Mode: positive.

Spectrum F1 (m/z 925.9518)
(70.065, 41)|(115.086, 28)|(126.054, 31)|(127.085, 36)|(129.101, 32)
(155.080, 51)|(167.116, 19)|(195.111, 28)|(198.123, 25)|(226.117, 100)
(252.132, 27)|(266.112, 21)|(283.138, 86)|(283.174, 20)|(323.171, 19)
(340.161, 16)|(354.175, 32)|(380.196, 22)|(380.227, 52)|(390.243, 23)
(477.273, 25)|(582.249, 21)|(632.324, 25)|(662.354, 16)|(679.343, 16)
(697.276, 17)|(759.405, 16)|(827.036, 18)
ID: By mass alone: 115.086 C5H11N2O+, 70.065 C4H8N+. Commonly read as 70.065 (proline immonium), though other structures fit. tR 3.3 min.

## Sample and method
Organism or sample type: Homo sapiens
Acquired on: maXis
Treatment: after tooth brushing
Time: time point 9
Material: saliva
Extract: methanol
Project: SEED - Saliva Metabolomics
Tags: SEED, Saliva
